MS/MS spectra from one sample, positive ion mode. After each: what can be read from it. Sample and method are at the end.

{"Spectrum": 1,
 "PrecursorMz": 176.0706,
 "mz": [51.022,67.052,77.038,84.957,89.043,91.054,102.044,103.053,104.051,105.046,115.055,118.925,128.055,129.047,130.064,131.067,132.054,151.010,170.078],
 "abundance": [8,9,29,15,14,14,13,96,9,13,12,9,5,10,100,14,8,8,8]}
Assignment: Composition C10H10NO2+; not identified further. Much of the strong signal is not assigned to this ion. Observed at 3.9 min.

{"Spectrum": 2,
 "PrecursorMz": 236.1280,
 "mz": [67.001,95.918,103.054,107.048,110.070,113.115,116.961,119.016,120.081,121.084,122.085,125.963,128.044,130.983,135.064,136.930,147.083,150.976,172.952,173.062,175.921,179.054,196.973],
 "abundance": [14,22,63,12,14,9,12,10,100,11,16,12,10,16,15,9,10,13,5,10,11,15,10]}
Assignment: Ion C13H18NO3+, likely [M+H]+ of C13H17NO3; structure open. Much of the strong signal is not assigned to this ion. Observed at 4.3 min.

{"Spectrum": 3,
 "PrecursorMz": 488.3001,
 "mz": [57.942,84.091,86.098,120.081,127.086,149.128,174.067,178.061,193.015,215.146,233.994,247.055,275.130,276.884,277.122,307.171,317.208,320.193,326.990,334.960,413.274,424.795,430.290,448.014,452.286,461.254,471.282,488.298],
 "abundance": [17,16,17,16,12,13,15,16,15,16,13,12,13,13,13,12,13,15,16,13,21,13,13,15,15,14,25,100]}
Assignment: Tentative composition C26H43NNaO6+. This scan alone may not settle the call. Much of the strong signal is not assigned to this ion. Observed at 4.6 min.

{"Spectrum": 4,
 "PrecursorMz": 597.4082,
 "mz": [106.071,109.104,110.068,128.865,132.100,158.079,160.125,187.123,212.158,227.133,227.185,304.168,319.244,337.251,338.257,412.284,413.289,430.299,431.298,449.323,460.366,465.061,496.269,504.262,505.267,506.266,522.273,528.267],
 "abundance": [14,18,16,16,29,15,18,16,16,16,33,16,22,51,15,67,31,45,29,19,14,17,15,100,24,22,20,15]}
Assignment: No confident formula. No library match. Observed at 5.1 min.

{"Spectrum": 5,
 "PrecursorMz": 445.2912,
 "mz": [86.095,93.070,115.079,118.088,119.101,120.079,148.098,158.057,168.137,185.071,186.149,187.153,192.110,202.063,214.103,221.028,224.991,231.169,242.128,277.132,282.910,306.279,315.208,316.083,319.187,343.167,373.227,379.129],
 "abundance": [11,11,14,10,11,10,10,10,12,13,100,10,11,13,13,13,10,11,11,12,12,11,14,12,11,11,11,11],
 "annotation": ["","C7H9+","","","","","C6H14NO3+","","","C11H9N2O+","C10H20NO2+","","","C12H10O3+•","","","","","C11H18N2O4+•","","","C20H36NO+ (loss of C2H5NO6)","C19H27N2O2+ (loss of C3H14O5)","","C14H27N2O6+ (loss of C8H14O)","","C22H31NO4+•",""]}
Assignment: Tentative composition C22H41N2O7+. Confidence 0.58. Observed at 6.2 min.
Structure candidates for C22H40N2O7 [M+H]+, most likely first: Subenniatin A, CC(C)C(O)C(=O)N(C)C(C(=O)OC(C(=O)N(C)C(C(=O)O)C(C)C)C(C)C)C(C)C (0.18); CC(C)CC(O)C(=O)NC(C(=O)OC(C(=O)NC(CC(C)C)C(=O)O)C(C)C)C(C)C (0.08); CCCCCCNC(CCC(=O)O)C(=O)OC(=O)C(CCC(=O)O)NCCCCCC (0.03); something else (0.71)

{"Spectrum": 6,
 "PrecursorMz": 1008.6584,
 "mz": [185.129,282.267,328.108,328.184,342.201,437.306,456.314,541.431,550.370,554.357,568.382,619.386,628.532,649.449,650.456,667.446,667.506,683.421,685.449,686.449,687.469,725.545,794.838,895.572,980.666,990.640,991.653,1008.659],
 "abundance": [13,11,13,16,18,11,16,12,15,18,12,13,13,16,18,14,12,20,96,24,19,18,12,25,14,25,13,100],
 "annotation": ["C9H17N2O2+","","C20H14N3O2+","C10H26N5O7+","","C29H41O3+","","","","","","","","","C39H60N3O5+","C38H59N4O6+","C41H67N2O5+","","","","","","","C45H79N6O12+ (loss of C6H11NO)","C50H90N7O12+ (loss of CO)","","","C51H90N7O13+ (precursor)"]}
Assignment: Likely Surfactin A, CC(C)CCCCCCCC1CC(=O)NC(CCC(=O)O)C(=O)NC(CC(C)C)C(=O)NC(CC(C)C)C(=O)NC(C(C)C)C(=O)NC(CC(=O)O)C(=O)NC(CC(C)C)C(=O)NC(CC(C)C)C(=O)O1 or a close isomer (C51H89N7O13, [M+H]+). Likely class: Peptidomimetics. Confidence 0.75. Observed at 8.5 min.
Structure candidates for C51H89N7O13 [M+H]+, most likely first: Surfactin A, CC(C)CCCCCCCC1CC(=O)NC(CCC(=O)O)C(=O)NC(CC(C)C)C(=O)NC(CC(C)C)C(=O)NC(C(C)C)C(=O)NC(CC(=O)O)C(=O)NC(CC(C)C)C(=O)NC(CC(C)C)C(=O)O1 (0.10); CCC(C)CCCCCCC1CC(=O)NC(CCC(=O)O)C(=O)NC(CC(C)C)C(=O)NC(CC(C)C)C(=O)NC(C(C)C)C(=O)NC(CC(=O)O)C(=O)NC(CC(C)C)C(=O)NC(CC(C)C)C(=O)O1 (0.05); COC(=O)CCC1NC(=O)CC(CCCCCCC(C)C)OC(=O)C(C(C)C)NC(=O)C(CC(C)C)NC(=O)C(CC(=O)OC)NC(=O)C(C(C)C)NC(=O)C(CC(C)C)NC(=O)C(CC(C)C)NC1=O (0.04); something else (0.81)

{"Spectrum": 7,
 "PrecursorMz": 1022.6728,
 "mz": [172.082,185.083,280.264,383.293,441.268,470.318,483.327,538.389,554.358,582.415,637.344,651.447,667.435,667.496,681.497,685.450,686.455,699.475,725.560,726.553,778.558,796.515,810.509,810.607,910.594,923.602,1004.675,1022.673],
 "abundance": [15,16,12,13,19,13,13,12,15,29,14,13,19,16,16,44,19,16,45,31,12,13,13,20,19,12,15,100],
 "annotation": ["C5H10N5O2+","C10H9N4+","C18H34NO+","","","","","","","","","","C39H59N2O7+","","","","","C32H67N4O12+","","","","","C42H72N3O12+","","C50H80N5O10+ (loss of C2H12N2O3)","C51H81N5O10+•","","C52H92N7O13+ (precursor)"]}
Assignment: Ion C52H92N7O13+, likely [M+H]+ of C52H91N7O13; structure open. Likely class: Peptidomimetics. Confidence 0.75. Observed at 8.8 min.

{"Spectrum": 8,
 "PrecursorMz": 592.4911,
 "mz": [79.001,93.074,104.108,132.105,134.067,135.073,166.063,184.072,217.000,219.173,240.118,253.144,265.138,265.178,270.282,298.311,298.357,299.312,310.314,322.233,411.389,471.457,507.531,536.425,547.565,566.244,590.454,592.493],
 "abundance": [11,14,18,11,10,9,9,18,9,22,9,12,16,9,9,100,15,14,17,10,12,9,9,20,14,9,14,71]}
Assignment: By mass alone: 104.108 C5H14NO+. Often a marker: 104.108 (choline); isomers are possible. No confident formula. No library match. Observed at 9.5 min.

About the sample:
Source given for the study: Homo sapiens
Instrument: maXis
Food sample: FF13
Material: fermented food
Title: CF Sputum vs. Food
Keywords: sputum
